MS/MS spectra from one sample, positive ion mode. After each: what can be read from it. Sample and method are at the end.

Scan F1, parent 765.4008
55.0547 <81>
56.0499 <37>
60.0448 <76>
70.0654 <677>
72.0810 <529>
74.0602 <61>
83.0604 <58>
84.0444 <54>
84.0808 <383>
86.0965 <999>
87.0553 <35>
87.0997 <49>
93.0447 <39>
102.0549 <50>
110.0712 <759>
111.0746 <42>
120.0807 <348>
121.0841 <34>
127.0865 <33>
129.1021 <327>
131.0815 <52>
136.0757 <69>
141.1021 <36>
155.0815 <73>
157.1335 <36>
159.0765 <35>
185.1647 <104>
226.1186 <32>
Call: Small ions: 155.0815 C7H11N2O2+, 136.0757 C8H10NO+, 131.0815 C5H11N2O2+, 129.1021 C6H13N2O+, 120.0807 C8H10N+, 110.0712 C5H8N3+, 102.0549 C4H8NO2+, 86.0965 C5H12N+, 84.0808 C5H10N+, 84.0444 C4H6NO+, 83.0604 C4H7N2+, 74.0602 C3H8NO+, 72.0810 C4H10N+, 70.0654 C4H8N+, 60.0448 C2H6NO+, 55.0547 C4H7+. No formula scored well. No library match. Retention time: 262 s.

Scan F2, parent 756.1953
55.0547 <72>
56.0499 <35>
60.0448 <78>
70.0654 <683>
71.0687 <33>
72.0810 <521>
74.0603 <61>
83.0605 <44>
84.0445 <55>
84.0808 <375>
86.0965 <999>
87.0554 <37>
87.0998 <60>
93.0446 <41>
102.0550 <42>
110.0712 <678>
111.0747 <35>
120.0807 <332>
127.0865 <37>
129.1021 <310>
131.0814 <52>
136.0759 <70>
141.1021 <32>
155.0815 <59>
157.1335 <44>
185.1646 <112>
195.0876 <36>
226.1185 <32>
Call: Small ions: 155.0815 C7H11N2O2+, 136.0759 C8H10NO+, 131.0814 C5H11N2O2+, 129.1021 C6H13N2O+, 120.0807 C8H10N+, 110.0712 C5H8N3+, 86.0965 C5H12N+, 84.0808 C5H10N+, 84.0445 C4H6NO+, 74.0603 C3H8NO+, 72.0810 C4H10N+, 70.0654 C4H8N+, 60.0448 C2H6NO+, 55.0547 C4H7+. No formula scored well. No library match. Retention time: 268 s.

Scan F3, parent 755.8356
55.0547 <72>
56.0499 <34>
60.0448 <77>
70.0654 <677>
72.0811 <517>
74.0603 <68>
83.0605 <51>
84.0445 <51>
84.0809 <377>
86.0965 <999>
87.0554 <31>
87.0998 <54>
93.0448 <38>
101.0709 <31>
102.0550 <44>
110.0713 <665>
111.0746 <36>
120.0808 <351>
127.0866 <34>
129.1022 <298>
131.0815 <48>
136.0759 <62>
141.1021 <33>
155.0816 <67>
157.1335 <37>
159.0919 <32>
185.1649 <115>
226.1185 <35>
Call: Small ions: 155.0816 C7H11N2O2+, 136.0759 C8H10NO+, 129.1022 C6H13N2O+, 120.0808 C8H10N+, 110.0713 C5H8N3+, 86.0965 C5H12N+, 84.0809 C5H10N+, 84.0445 C4H6NO+, 83.0605 C4H7N2+, 74.0603 C3H8NO+, 72.0811 C4H10N+, 70.0654 C4H8N+, 60.0448 C2H6NO+, 55.0547 C4H7+. No formula scored well. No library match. Retention time: 266 s.

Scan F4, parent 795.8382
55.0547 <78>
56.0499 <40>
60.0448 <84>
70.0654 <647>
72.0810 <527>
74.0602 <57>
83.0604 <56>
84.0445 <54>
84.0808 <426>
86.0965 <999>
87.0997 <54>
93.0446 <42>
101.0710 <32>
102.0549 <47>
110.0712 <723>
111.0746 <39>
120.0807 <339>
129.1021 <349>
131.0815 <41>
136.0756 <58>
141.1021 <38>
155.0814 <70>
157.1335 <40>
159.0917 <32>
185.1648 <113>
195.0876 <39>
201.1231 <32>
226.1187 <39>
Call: Small ions: 155.0814 C7H11N2O2+, 136.0756 C8H10NO+, 129.1021 C6H13N2O+, 120.0807 C8H10N+, 110.0712 C5H8N3+, 86.0965 C5H12N+, 84.0808 C5H10N+, 84.0445 C4H6NO+, 83.0604 C4H7N2+, 74.0602 C3H8NO+, 72.0810 C4H10N+, 70.0654 C4H8N+, 60.0448 C2H6NO+, 55.0547 C4H7+. No formula scored well. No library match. Retention time: 263 s.

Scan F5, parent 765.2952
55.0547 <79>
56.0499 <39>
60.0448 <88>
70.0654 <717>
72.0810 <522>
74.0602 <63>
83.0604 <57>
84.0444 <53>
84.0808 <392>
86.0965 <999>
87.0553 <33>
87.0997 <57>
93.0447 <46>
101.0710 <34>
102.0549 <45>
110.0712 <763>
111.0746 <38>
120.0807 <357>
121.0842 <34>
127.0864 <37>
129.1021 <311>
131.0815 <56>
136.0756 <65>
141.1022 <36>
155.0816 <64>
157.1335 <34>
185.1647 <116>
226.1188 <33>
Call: Small ions: 155.0816 C7H11N2O2+, 136.0756 C8H10NO+, 131.0815 C5H11N2O2+, 129.1021 C6H13N2O+, 120.0807 C8H10N+, 110.0712 C5H8N3+, 86.0965 C5H12N+, 84.0808 C5H10N+, 84.0444 C4H6NO+, 83.0604 C4H7N2+, 74.0602 C3H8NO+, 72.0810 C4H10N+, 70.0654 C4H8N+, 60.0448 C2H6NO+, 55.0547 C4H7+. No formula scored well. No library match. Retention time: 262 s.

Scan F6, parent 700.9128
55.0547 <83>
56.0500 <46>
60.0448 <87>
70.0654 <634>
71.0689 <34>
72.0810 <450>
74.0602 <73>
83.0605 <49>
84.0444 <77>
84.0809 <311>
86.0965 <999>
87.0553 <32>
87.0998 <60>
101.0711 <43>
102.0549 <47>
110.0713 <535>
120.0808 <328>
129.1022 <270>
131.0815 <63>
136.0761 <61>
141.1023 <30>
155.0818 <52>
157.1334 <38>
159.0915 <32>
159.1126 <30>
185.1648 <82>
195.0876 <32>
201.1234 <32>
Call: Small ions: 155.0818 C7H11N2O2+, 136.0761 C8H10NO+, 131.0815 C5H11N2O2+, 129.1022 C6H13N2O+, 120.0808 C8H10N+, 110.0713 C5H8N3+, 86.0965 C5H12N+, 84.0809 C5H10N+, 84.0444 C4H6NO+, 74.0602 C3H8NO+, 72.0810 C4H10N+, 70.0654 C4H8N+, 60.0448 C2H6NO+, 55.0547 C4H7+. No formula scored well. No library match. Retention time: 268 s.

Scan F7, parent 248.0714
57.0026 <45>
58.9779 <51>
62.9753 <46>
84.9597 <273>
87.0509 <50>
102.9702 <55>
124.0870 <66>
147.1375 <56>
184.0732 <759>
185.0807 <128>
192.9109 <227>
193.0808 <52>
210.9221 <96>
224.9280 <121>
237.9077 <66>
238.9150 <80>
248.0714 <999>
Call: Small ions: 124.0870 C6H10N3+. No formula scored well. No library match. Retention time: 129 s.

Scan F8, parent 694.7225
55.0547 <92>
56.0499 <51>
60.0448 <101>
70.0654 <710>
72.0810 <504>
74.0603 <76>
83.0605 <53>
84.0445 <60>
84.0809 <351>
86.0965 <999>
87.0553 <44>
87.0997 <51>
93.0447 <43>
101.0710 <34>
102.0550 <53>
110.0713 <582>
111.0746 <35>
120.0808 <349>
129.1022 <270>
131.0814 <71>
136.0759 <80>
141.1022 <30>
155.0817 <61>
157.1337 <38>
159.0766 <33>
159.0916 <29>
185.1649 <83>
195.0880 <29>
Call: Small ions: 155.0817 C7H11N2O2+, 136.0759 C8H10NO+, 131.0814 C5H11N2O2+, 129.1022 C6H13N2O+, 120.0808 C8H10N+, 110.0713 C5H8N3+, 102.0550 C4H8NO2+, 86.0965 C5H12N+, 84.0809 C5H10N+, 84.0445 C4H6NO+, 83.0605 C4H7N2+, 74.0603 C3H8NO+, 72.0810 C4H10N+, 70.0654 C4H8N+, 60.0448 C2H6NO+, 56.0499 C3H6N+, 55.0547 C4H7+. No formula scored well. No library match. Retention time: 264 s.

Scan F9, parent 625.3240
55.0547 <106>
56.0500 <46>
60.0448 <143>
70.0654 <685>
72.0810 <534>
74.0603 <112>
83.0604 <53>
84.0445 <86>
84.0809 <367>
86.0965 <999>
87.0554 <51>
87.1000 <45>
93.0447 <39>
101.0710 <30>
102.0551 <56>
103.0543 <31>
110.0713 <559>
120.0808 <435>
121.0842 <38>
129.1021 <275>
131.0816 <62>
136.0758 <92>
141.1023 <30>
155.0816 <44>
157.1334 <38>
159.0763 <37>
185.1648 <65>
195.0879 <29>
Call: Small ions: 136.0758 C8H10NO+, 131.0816 C5H11N2O2+, 129.1021 C6H13N2O+, 120.0808 C8H10N+, 110.0713 C5H8N3+, 102.0551 C4H8NO2+, 87.0554 C3H7N2O+, 86.0965 C5H12N+, 84.0809 C5H10N+, 84.0445 C4H6NO+, 83.0604 C4H7N2+, 74.0603 C3H8NO+, 72.0810 C4H10N+, 70.0654 C4H8N+, 60.0448 C2H6NO+, 55.0547 C4H7+. No formula scored well. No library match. Retention time: 266 s.

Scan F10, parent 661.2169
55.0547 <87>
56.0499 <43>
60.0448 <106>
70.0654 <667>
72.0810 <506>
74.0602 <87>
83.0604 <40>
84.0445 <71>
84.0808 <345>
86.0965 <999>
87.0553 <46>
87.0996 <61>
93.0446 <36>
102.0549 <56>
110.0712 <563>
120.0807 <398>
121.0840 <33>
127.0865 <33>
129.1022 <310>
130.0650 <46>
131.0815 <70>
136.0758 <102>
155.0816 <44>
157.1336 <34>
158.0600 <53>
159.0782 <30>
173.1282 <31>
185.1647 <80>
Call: Small ions: 136.0758 C8H10NO+, 131.0815 C5H11N2O2+, 129.1022 C6H13N2O+, 120.0807 C8H10N+, 110.0712 C5H8N3+, 102.0549 C4H8NO2+, 86.0965 C5H12N+, 84.0808 C5H10N+, 84.0445 C4H6NO+, 74.0602 C3H8NO+, 72.0810 C4H10N+, 70.0654 C4H8N+, 60.0448 C2H6NO+, 55.0547 C4H7+. No formula scored well. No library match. Retention time: 269 s.

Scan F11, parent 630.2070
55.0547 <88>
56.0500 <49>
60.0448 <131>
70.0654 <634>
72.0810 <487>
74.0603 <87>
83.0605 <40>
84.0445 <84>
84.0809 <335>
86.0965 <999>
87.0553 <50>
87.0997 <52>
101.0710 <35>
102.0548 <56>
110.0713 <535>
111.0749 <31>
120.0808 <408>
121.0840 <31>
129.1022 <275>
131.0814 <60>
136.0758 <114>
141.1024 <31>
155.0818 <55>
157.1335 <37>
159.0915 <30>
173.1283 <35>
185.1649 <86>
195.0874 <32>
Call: Small ions: 155.0818 C7H11N2O2+, 136.0758 C8H10NO+, 131.0814 C5H11N2O2+, 129.1022 C6H13N2O+, 120.0808 C8H10N+, 110.0713 C5H8N3+, 102.0548 C4H8NO2+, 87.0553 C3H7N2O+, 86.0965 C5H12N+, 84.0809 C5H10N+, 84.0445 C4H6NO+, 74.0603 C3H8NO+, 72.0810 C4H10N+, 70.0654 C4H8N+, 60.0448 C2H6NO+, 55.0547 C4H7+. No formula scored well. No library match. Retention time: 266 s.

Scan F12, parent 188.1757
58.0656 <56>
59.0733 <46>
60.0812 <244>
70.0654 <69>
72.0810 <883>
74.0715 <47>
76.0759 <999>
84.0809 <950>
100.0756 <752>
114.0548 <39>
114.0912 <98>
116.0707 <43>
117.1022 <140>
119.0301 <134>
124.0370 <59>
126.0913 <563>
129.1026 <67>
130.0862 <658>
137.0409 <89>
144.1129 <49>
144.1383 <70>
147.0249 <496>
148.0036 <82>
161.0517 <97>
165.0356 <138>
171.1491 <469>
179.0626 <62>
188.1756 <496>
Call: [M+H]+ of C9H21N3O; a weak lead is N1-Acetylspermidine, CC(=O)NCCCNCCCCN or something close to it. (p = 0.52). Retention time: 18 s.
Annotated peaks: 188.1756 C9H22N3O+ (precursor); 171.1491 C9H19N2O+; 144.1383 C8H18NO+; 144.1129 C6H14N3O+; 129.1026 C6H13N2O+; 117.1022 C5H13N2O+; 114.0912 C6H12NO+; 100.0756 C5H10NO+; 84.0809 C5H10N+; 76.0759 C3H10NO+; 72.0810 C4H10N+; 70.0654 C4H8N+; 60.0812 C3H10N+; 58.0656 C3H8N+
Possible structures (probability): N1-Acetylspermidine, CC(=O)NCCCNCCCCN as [M+H]+: 21%; C[N+](C)(C)CC(=O)NCCCCN as [M]+ (in silico): 8%; something else: 71%

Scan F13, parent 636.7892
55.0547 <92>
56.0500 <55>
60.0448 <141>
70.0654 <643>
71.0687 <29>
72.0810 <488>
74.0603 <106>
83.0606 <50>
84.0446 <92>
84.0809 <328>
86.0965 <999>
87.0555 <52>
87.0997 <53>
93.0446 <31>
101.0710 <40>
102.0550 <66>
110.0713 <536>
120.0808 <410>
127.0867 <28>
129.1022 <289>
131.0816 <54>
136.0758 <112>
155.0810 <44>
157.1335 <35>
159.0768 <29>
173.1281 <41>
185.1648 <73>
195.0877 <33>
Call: Small ions: 136.0758 C8H10NO+, 131.0816 C5H11N2O2+, 129.1022 C6H13N2O+, 120.0808 C8H10N+, 110.0713 C5H8N3+, 102.0550 C4H8NO2+, 87.0555 C3H7N2O+, 86.0965 C5H12N+, 84.0809 C5H10N+, 84.0446 C4H6NO+, 83.0606 C4H7N2+, 74.0603 C3H8NO+, 72.0810 C4H10N+, 70.0654 C4H8N+, 60.0448 C2H6NO+, 56.0500 C3H6N+, 55.0547 C4H7+. No formula scored well. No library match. Retention time: 264 s.

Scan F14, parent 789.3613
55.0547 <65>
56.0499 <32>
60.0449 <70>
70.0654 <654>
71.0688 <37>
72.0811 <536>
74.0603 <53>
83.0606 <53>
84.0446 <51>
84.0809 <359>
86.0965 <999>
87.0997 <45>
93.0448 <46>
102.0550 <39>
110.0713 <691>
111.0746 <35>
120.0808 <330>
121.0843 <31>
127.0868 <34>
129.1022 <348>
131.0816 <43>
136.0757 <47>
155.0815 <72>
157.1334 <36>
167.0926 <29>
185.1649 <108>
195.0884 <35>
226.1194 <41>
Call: Small ions: 155.0815 C7H11N2O2+, 129.1022 C6H13N2O+, 120.0808 C8H10N+, 110.0713 C5H8N3+, 86.0965 C5H12N+, 84.0809 C5H10N+, 84.0446 C4H6NO+, 83.0606 C4H7N2+, 74.0603 C3H8NO+, 72.0811 C4H10N+, 70.0654 C4H8N+, 60.0449 C2H6NO+, 55.0547 C4H7+. No formula scored well. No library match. Retention time: 267 s.

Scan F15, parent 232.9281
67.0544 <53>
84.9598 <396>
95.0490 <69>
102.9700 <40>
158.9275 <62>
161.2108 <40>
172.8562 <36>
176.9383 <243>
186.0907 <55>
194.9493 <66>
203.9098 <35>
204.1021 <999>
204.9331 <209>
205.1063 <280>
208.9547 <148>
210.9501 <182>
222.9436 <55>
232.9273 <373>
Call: Reads as inorganic or metal-containing ion. A better scan would help confirm this. (p = 0.78). Retention time: 185 s.

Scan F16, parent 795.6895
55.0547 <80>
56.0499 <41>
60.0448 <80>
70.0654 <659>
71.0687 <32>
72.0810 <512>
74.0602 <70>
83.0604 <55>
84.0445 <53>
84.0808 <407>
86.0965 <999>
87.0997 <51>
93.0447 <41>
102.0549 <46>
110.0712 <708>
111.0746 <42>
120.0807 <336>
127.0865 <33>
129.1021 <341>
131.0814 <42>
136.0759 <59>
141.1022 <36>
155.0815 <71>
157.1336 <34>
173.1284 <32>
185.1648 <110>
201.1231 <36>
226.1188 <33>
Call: Small ions: 155.0815 C7H11N2O2+, 136.0759 C8H10NO+, 129.1021 C6H13N2O+, 120.0807 C8H10N+, 110.0712 C5H8N3+, 86.0965 C5H12N+, 84.0808 C5H10N+, 84.0445 C4H6NO+, 83.0604 C4H7N2+, 74.0602 C3H8NO+, 72.0810 C4H10N+, 70.0654 C4H8N+, 60.0448 C2H6NO+, 55.0547 C4H7+. No formula scored well. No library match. Retention time: 262 s.

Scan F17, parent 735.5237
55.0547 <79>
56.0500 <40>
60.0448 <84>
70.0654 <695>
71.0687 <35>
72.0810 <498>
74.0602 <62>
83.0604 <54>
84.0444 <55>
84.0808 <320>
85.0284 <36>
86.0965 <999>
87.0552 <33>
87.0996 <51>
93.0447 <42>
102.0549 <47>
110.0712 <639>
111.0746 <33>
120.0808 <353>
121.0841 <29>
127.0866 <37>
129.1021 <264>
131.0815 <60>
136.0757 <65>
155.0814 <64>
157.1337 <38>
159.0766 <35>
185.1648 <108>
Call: Small ions: 155.0814 C7H11N2O2+, 136.0757 C8H10NO+, 131.0815 C5H11N2O2+, 129.1021 C6H13N2O+, 120.0808 C8H10N+, 110.0712 C5H8N3+, 86.0965 C5H12N+, 84.0808 C5H10N+, 84.0444 C4H6NO+, 83.0604 C4H7N2+, 74.0602 C3H8NO+, 72.0810 C4H10N+, 70.0654 C4H8N+, 60.0448 C2H6NO+, 55.0547 C4H7+. No formula scored well. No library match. Retention time: 259 s.

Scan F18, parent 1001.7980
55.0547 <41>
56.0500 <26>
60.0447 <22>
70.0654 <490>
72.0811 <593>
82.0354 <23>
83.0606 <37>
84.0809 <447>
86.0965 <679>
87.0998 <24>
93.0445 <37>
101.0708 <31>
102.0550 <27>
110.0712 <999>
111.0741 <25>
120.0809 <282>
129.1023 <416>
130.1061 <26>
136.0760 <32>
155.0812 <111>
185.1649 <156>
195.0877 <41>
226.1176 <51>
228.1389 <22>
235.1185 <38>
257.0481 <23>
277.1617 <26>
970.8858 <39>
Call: Small ions: 129.1023 C6H13N2O+, 120.0809 C8H10N+, 110.0712 C5H8N3+, 86.0965 C5H12N+, 84.0809 C5H10N+, 72.0811 C4H10N+, 70.0654 C4H8N+. No formula scored well. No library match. Retention time: 267 s.

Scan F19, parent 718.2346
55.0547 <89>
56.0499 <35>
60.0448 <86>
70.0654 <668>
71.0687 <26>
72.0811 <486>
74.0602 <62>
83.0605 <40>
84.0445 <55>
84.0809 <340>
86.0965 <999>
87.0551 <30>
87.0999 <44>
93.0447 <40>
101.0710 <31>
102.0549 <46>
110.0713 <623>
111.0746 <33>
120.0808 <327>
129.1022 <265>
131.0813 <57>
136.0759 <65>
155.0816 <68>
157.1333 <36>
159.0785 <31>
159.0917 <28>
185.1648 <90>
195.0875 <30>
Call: Small ions: 155.0816 C7H11N2O2+, 136.0759 C8H10NO+, 131.0813 C5H11N2O2+, 129.1022 C6H13N2O+, 120.0808 C8H10N+, 110.0713 C5H8N3+, 86.0965 C5H12N+, 84.0809 C5H10N+, 84.0445 C4H6NO+, 74.0602 C3H8NO+, 72.0811 C4H10N+, 70.0654 C4H8N+, 60.0448 C2H6NO+, 55.0547 C4H7+. No formula scored well. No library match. Retention time: 266 s.
